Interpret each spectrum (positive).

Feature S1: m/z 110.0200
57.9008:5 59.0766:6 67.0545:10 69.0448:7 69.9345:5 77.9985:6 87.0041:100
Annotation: Reads as magnesium adduct ion (MgC2H4N3O+). A better scan would help confirm this. Estimated probability 0.90. Observed at 185 s.

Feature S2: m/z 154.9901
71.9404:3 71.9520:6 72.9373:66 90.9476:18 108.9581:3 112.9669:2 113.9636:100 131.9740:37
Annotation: Reads as inorganic or metal-containing ion. Estimated probability 0.80. Observed at 192 s.

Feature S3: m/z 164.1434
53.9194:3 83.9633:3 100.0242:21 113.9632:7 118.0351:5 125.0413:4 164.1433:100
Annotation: Best ion formula, uncertain: C11H18N+. A better scan would help confirm this. Observed at 198 s.

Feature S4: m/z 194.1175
58.0655:18[C3H8N+ loss of C8H8O2] 71.9521:30 107.0491:4[C7H7O+ loss of C4H9NO] 111.9686:9 112.9667:11 112.9783:11 129.9787:4 130.9782:4 130.9890:10 135.0439:61[C8H7O2+ loss of C3H9N] 136.0470:2 194.1174:100[C11H16NO2+ (precursor)]
Annotation: Likely formula C11H16NO2 ([M]+, ion C11H16NO2+). Estimated probability 0.81. Observed at 199 s.
Ranked candidates for C11H16NO2 [M]+: (4-carboxyphenyl)methyl-trimethylazanium, C[N+](C)(C)Cc1ccc(C(=O)O)cc1, p=48% | (3-carboxyphenyl)methyl-trimethylazanium, C[N+](C)(C)Cc1cccc(C(=O)O)c1, p=3% | something else, p=49%

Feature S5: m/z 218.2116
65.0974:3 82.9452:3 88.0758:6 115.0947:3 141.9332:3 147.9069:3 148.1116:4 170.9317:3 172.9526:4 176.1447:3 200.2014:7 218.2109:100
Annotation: Composition C12H28NO2+; not identified further. Observed at 201 s.

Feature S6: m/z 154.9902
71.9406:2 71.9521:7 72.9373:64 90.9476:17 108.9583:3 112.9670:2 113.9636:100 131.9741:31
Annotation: Reads as inorganic or metal-containing ion. Estimated probability 0.80. Observed at 215 s.

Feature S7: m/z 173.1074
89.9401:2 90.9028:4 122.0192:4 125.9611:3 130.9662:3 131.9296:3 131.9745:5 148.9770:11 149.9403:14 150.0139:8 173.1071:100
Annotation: Reads as inorganic or metal-containing ion. A better scan would help confirm this. Estimated probability 0.78. Observed at 216 s.

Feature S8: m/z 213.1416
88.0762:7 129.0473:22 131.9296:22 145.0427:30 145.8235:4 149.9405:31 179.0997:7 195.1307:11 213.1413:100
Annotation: Reads as inorganic or metal-containing ion. A better scan would help confirm this. Estimated probability 0.78. Observed at 218 s.

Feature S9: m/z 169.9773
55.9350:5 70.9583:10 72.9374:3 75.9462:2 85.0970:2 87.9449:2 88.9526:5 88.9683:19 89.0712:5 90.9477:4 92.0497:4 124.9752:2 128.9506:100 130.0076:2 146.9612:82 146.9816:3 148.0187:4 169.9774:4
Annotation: Reads as inorganic or metal-containing ion. Estimated probability 0.80. Observed at 221 s.

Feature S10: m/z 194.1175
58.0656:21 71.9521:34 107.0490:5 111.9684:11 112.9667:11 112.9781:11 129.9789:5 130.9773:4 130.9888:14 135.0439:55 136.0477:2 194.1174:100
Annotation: Likely formula C11H16NO2 ([M]+, ion C11H16NO2+). Observed at 230 s.

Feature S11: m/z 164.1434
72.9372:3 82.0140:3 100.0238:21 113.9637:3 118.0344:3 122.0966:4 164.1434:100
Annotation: Composition C11H18N+; not identified further. A better scan would help confirm this. Observed at 230 s.

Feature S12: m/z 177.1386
58.0655:3[C3H8N+ loss of C8H9N] 71.9017:2 91.0540:3[C7H7+ loss of C4H10N2] 106.9620:2 119.0494:5 124.0186:2 134.0963:36[C9H12N+ loss of C2H5N] 177.1384:100[C11H17N2+ (precursor)]
Annotation: Likely formula C11H16N2 ([M+H]+, ion C11H17N2+). Estimated probability 0.88. Observed at 234 s.
Ranked candidates for C11H16N2 [M+H]+: 1-(3-Methylphenyl)piperazine, Cc1cccc(N2CCNCC2)c1, p=20% | 1-(4-methylphenyl)piperazine, Cc1ccc(N2CCNCC2)cc1, p=5% | Ortho-Methylphenylpiperazine, Cc1ccccc1N1CCNCC1, p=3% | 1-methyl-3-phenylpiperazine, CN1CCNC(c2ccccc2)C1, p=3% | something else, p=69%

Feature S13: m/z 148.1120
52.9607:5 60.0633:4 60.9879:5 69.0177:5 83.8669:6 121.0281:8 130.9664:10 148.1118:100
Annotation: Best ion formula, uncertain: C10H14N+. Observed at 235 s.

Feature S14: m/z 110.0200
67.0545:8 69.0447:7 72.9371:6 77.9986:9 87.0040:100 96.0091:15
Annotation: Reads as magnesium adduct ion (MgC2H4N3O+). A better scan would help confirm this. Estimated probability 0.90. Observed at 237 s.

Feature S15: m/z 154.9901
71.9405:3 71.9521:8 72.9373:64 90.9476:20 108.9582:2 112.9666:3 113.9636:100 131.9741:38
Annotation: Reads as inorganic or metal-containing ion. Estimated probability 0.80. Observed at 237 s.

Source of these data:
Instrument: Q Exactive
Run type: blank
Method: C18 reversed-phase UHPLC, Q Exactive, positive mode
Title: SEED - Rat Cecum
Accession: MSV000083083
